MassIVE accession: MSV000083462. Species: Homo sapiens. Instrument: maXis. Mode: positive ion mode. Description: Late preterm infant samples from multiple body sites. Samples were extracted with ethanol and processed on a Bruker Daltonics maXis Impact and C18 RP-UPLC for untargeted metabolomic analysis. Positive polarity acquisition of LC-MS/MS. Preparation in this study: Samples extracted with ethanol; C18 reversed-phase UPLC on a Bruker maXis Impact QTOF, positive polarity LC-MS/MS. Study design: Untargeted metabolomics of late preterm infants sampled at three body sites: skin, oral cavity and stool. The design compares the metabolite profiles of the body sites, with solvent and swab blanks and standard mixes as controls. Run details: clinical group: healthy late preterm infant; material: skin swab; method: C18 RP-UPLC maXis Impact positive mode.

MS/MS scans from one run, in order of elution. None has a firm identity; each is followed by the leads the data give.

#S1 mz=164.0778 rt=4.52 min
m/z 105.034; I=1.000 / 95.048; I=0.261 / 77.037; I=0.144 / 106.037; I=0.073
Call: Ion formula C10H11O2+; adduct and structure open. What was isolated is the M+1 isotope of that ion. Confidence 0.96.

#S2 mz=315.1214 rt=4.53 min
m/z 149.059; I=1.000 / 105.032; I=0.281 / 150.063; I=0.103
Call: Likely Diethylene glycol dibenzoate, O=C(OCCOCCOC(=O)c1ccccc1)c1ccccc1 (C18H18O5, [M+H]+). A better scan would help confirm this. Confidence 0.73.
Chance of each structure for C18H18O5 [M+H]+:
  Diethylene glycol dibenzoate, O=C(OCCOCCOC(=O)c1ccccc1)c1ccccc1 (0.73)
  not listed (0.27)
Peak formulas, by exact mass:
  149.059: C9H9O2+ (*CCOC(=O)c1ccccc1)
  105.032: C7H5O+ benzoyl

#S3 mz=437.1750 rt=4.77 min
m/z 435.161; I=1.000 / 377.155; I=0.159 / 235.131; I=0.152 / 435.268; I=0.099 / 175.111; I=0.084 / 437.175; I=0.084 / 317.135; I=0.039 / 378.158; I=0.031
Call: C20H30NaO9+; most likely C20H30O9 as [M+Na]+. No structure assigned.

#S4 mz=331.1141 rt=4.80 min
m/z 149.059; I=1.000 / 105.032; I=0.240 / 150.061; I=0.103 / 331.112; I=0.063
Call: C16H20NaO6+; most likely C16H20O6 as [M+Na]+. No structure assigned. Confidence 0.84.
Chance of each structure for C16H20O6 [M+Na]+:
  2-[2-(2-prop-2-enoyloxyethoxy)ethoxy]ethyl benzoate, C=CC(=O)OCCOCCOCCOC(=O)c1ccccc1 (0.09)
  CCOC(=O)CC1(C2(c3ccccc3)OCCO2)OCCO1 (0.08)
  not listed (0.83)
Peak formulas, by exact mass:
  331.112: precursor
  149.059: C9H9O2+ loss of C7H11NaO4

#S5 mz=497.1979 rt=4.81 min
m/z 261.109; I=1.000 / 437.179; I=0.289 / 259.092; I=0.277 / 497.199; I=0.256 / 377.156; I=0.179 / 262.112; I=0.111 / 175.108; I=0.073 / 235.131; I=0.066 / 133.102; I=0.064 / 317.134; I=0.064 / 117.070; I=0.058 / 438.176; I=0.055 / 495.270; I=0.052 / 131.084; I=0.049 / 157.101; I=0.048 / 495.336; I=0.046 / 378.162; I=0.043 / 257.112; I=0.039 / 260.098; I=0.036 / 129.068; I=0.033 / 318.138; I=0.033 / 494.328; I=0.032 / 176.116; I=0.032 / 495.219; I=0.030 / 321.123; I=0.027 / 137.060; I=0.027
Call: Best ion formula, uncertain: C22H34NaO11+. A better scan would help confirm this. Confidence 0.76.
Peak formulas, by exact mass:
  497.199: precursor
  317.134: C16H22NaO5+ loss of C6H12O6
  259.092: C13H16NaO4+
  175.108: C10H16NaO+
  157.101: C12H13+
  131.084: C10H11+
  117.070: C9H9+

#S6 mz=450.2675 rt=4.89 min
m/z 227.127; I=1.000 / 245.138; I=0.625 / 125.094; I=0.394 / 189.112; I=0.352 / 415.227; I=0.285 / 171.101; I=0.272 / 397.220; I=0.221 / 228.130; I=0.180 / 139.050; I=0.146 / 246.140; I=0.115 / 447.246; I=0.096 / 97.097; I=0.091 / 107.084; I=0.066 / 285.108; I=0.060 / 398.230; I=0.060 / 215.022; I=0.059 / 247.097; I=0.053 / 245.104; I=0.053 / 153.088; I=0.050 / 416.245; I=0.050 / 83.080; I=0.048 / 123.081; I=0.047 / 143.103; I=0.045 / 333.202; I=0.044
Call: Best ion formula, uncertain: C21H40NO9+.
Peak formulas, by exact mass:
  415.227: C21H35O8+ loss of H2O + NH3
  397.220: C21H33O7+ loss of 2 H2O + NH3
  333.202: C20H29O4+ loss of CH11NO5
  247.097: C14H15O4+
  245.138: C12H21O5+
  227.127: C12H19O4+
  189.112: C9H17O4+
  171.101: C9H15O3+
  153.088: C9H13O2+
  125.094: C8H13O+
  123.081: C8H11O+
  107.084: C8H11+

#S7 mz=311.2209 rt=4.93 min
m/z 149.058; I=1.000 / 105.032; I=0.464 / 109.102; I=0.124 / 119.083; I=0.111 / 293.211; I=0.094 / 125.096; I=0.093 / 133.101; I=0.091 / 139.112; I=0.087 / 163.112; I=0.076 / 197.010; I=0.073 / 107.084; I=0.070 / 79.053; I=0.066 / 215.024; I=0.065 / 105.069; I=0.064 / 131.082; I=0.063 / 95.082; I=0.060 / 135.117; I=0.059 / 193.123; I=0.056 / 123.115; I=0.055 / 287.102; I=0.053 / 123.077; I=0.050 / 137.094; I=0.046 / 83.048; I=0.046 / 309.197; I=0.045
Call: C18H31O4+; most likely C18H30O4 as [M+H]+. No structure assigned. Confidence 0.76.
Peak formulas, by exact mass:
  293.211: C18H29O3+ loss of H2O
  193.123: C12H17O2+ loss of C6H14O2
  163.112: C11H15O+ loss of C7H16O3
  149.058: C9H9O2+ loss of C9H22O2
  139.112: C9H15O+ loss of C9H16O3
  137.094: C9H13O+ loss of C9H18O3
  135.117: C10H15+ loss of C8H16O4
  133.101: C10H13+ loss of C8H18O4
  125.096: C8H13O+ loss of C10H18O3
  123.115: C9H15+ loss of C9H16O4
  119.083: C9H11+ loss of C9H20O4
  109.102: C8H13+
  107.084: C8H11+
  105.069: C8H9+
  105.032: C7H5O+
  83.048: C5H7O+
  79.053: C6H7+

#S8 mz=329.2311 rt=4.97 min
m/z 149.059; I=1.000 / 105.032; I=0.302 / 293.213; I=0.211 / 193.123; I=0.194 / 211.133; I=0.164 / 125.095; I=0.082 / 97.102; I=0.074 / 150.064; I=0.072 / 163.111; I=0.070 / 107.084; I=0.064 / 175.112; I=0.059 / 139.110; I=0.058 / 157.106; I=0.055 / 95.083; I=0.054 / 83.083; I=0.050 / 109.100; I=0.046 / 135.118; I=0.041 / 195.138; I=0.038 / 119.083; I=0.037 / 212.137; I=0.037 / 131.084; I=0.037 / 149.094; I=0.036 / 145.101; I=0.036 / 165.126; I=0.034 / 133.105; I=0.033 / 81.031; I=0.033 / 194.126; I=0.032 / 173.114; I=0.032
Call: Tentatively the lipid FA 18:2;O3 (C18H32O5, [M+H]+). Confidence 0.57.
Peak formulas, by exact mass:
  293.213: C18H29O3+ loss of 2 H2O
  211.133: C12H19O3+ loss of C6H14O2
  175.112: C12H15O+ loss of C6H18O4
  163.111: C11H15O+ loss of C7H18O4
  149.059: C9H9O2+ loss of C9H24O3
  139.110: C9H15O+ loss of C9H18O4
  135.118: C10H15+ loss of C8H18O5
  125.095: C8H13O+
  109.100: C8H13+
  107.084: C8H11+
  105.032: C7H5O+
  97.102: C7H13+

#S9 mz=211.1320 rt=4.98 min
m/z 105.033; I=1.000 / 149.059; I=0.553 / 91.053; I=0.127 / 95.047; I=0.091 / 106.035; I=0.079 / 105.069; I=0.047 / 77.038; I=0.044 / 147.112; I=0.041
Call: C12H19O3+; most likely C12H18O3 as [M+H]+. No structure assigned. A better scan would help confirm this. Confidence 0.74.
Peak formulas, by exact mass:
  149.059: C9H9O2+ loss of C3H10O
  105.069: C8H9+ loss of C4H10O3
  105.033: C7H5O+ loss of C5H14O2
  91.053: C7H7+ loss of C5H12O3
  77.038: C6H5+ loss of C6H14O3

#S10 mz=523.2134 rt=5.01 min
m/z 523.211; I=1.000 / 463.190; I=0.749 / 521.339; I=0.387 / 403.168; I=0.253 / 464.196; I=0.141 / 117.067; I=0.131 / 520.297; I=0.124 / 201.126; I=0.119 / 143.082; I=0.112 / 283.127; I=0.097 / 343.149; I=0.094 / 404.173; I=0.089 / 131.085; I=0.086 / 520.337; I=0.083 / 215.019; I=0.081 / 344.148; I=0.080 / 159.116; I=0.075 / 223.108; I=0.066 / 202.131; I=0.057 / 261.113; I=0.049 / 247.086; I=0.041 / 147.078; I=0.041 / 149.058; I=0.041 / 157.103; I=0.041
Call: C24H36NaO11+; most likely C24H36O11 as [M+Na]+. No structure assigned. Confidence 0.89.
Peak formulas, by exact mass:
  523.211: precursor
  463.190: C22H32NaO9+ loss of C2H4O2
  403.168: C20H28NaO7+ loss of C4H8O4
  343.149: C18H24NaO5+ loss of C6H12O6
  283.127: C16H20NaO3+
  261.113: C15H17O4+
  223.108: C14H16NaO+
  215.019: C8H7O7+
  201.126: C14H17O+
  159.116: C12H15+
  131.085: C10H11+

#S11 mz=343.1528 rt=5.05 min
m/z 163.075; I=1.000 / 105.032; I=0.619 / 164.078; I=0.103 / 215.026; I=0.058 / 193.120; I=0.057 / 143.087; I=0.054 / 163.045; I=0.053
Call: [M+H]+ of C20H22O5; best candidate, uncertain: Di(propylene glycol) dibenzoate, CC(COCC(C)OC(=O)c1ccccc1)OC(=O)c1ccccc1. Class: Benzene and substituted derivatives. Confidence 0.61.
Chance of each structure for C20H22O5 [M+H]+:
  Di(propylene glycol) dibenzoate, CC(COCC(C)OC(=O)c1ccccc1)OC(=O)c1ccccc1 (0.61)
  2-(2-benzoyloxypropoxy)propyl benzoate, CC(COC(=O)c1ccccc1)OCC(C)OC(=O)c1ccccc1 (0.11)
  3-(3-benzoyloxypropoxy)propyl benzoate, O=C(OCCCOCCCOC(=O)c1ccccc1)c1ccccc1 (0.10)
  2-(1-benzoyloxypropan-2-yloxy)propyl benzoate, CC(COC(=O)c1ccccc1)OC(C)COC(=O)c1ccccc1 (0.09)
  not listed (0.09)
Peak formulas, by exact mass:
  193.120: C12H17O2+ loss of C8H6O3
  163.075: C10H11O2+ loss of C10H12O3
  105.032: C7H5O+

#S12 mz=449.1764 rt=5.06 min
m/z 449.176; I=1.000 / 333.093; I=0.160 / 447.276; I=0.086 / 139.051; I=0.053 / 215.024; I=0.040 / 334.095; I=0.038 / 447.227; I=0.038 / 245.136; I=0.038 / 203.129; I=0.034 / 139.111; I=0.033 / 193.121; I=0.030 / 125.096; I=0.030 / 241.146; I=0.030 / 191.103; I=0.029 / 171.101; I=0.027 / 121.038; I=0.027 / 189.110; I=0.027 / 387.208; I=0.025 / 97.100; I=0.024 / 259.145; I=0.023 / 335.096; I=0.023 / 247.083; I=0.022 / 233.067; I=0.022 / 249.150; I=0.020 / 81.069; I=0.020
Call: Best ion formula, uncertain: C21H30NaO9+. A better scan would help confirm this. Confidence 0.86.
Peak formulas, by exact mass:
  449.176: precursor
  333.093: C15H18NaO7+ loss of C6H12O2
  249.150: C15H21O3+
  247.083: C10H15O7+
  203.129: C10H19O4+
  189.110: C9H17O4+
  171.101: C9H15O3+
  139.111: C9H15O+
  125.096: C8H13O+
  97.100: C7H13+

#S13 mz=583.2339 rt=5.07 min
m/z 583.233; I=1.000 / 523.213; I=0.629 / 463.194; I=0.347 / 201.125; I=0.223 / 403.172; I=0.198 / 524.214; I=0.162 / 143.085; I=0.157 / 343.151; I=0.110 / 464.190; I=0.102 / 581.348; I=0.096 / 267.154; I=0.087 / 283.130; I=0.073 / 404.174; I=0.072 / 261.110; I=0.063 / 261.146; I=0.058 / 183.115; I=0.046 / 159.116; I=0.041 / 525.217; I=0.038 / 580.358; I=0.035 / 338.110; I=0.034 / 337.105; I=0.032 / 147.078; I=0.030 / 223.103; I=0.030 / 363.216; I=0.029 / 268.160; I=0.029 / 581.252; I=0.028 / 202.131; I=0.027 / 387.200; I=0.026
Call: Best ion formula, uncertain: C26H40NaO13+. Confidence 0.58.
Peak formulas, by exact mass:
  583.233: precursor
  523.213: C24H36NaO11+ loss of C2H4O2
  403.172: C20H28NaO7+ loss of C6H12O6
  343.151: C18H24NaO5+
  337.105: C11H22NaO10+
  267.154: C13H24NaO4+
  159.116: C12H15+
  143.085: C11H11+

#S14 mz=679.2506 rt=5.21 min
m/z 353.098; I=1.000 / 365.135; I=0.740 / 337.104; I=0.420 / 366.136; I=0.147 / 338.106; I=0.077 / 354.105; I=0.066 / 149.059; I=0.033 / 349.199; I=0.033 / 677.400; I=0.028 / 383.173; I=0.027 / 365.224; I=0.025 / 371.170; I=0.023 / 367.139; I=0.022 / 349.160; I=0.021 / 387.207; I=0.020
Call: Formula candidates: C40H39O10+ 0.09.

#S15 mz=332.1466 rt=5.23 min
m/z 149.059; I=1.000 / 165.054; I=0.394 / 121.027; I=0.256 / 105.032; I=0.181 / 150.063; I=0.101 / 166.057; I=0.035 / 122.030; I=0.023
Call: Likely Diethylene glycol dibenzoate, O=C(OCCOCCOC(=O)c1ccccc1)c1ccccc1 (C18H18O5, [M+NH4]+). Class: Benzene and substituted derivatives. A better scan would help confirm this. Confidence 0.81.
Chance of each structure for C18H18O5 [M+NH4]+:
  Diethylene glycol dibenzoate, O=C(OCCOCCOC(=O)c1ccccc1)c1ccccc1 (0.81)
  not listed (0.19)
Peak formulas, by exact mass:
  165.054: C9H9O3+ (*OCCOC(=O)c1ccccc1)
  149.059: C9H9O2+ (*CCOC(=O)c1ccccc1)
  121.027: C7H5O2+ (*OC(=O)c1ccccc1)
  105.032: C7H5O+ benzoyl

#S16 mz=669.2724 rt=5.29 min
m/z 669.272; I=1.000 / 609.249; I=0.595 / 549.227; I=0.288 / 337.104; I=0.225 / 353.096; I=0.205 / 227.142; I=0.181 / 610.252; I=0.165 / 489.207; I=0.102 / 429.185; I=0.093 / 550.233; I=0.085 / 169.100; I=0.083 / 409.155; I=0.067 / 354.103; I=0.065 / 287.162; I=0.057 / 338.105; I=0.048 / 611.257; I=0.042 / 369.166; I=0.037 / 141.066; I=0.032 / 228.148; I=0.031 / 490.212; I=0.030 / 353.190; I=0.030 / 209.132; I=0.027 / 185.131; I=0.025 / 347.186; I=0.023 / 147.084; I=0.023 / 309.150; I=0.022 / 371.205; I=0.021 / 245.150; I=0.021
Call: Best ion formula, uncertain: C30H46NaO15+. Confidence 0.69.
Peak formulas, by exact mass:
  669.272: precursor
  609.249: C28H42NaO13+ loss of C2H4O2
  489.207: C24H34NaO9+ loss of C6H12O6
  429.185: C22H30NaO7+
  409.155: C13H29O14+
  369.166: C20H26NaO5+
  209.132: C16H17+
  169.100: C13H13+

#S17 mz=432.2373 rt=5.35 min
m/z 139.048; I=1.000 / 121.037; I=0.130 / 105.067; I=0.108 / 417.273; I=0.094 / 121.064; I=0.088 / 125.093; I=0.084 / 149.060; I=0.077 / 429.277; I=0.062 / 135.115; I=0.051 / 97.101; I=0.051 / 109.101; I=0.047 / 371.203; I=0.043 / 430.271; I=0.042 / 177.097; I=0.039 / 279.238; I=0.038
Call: Ion formula C24H34NO6+; adduct and structure open. A better scan would help confirm this. Confidence 0.98.
Peak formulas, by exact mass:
  149.060: C9H9O2+
  135.115: C10H15+
  121.064: C8H9O+
  109.101: C8H13+
  97.101: C7H13+

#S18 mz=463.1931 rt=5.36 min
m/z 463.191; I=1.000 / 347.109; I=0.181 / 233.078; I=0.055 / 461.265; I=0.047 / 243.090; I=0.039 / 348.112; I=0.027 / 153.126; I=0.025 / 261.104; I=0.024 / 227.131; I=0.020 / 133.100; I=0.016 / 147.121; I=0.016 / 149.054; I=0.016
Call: Best ion formula, uncertain: C22H32NaO9+. Confidence 0.62.
Peak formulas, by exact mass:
  463.191: precursor
  347.109: C16H20NaO7+ loss of C6H12O2
  153.126: C10H17O+
  133.100: C10H13+

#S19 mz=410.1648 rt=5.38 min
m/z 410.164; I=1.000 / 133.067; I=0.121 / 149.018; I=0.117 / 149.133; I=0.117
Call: Best ion formula, uncertain: C22H26NaO6+. What was isolated is the M+1 isotope of that ion.
